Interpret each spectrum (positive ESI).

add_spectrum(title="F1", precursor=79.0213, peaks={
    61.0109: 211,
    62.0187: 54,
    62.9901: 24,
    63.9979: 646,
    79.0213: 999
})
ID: C2H6OS, seen as [M+H]+; assigned to Dimethyl sulfoxide, C[S+](C)[O-]. Observed at 10.0 min.
Candidates for C2H6OS [M+H]+, with the chance of each: Dimethyl sulfoxide, C[S+](C)[O-] (90%); something else (10%)
Annotated peaks: m/z 61.0109 C2H5S+; m/z 79.0213 precursor

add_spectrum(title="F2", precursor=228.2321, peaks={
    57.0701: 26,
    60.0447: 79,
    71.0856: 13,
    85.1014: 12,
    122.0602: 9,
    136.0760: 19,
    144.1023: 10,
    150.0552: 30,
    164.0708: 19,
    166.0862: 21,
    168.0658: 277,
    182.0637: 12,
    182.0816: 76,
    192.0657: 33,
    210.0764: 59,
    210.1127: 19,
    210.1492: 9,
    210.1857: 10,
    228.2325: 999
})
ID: C14H30NO+; most likely C14H29NO as [M+H]+. No structure assigned. Observed at 10.0 min.

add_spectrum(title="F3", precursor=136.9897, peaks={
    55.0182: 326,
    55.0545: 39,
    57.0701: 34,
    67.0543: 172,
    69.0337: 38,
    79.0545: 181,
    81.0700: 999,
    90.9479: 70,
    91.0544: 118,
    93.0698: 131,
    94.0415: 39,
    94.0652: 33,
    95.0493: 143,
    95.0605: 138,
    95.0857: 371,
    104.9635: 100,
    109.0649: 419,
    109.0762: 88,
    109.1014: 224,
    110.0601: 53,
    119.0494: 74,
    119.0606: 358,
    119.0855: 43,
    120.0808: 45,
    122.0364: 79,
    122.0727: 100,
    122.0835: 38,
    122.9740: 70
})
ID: Low-mass fragments fit 55.0182 C3H3O+. Formula: undetermined. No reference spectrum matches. Observed at 10.0 min.

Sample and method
Instrument: Q Exactive HF
This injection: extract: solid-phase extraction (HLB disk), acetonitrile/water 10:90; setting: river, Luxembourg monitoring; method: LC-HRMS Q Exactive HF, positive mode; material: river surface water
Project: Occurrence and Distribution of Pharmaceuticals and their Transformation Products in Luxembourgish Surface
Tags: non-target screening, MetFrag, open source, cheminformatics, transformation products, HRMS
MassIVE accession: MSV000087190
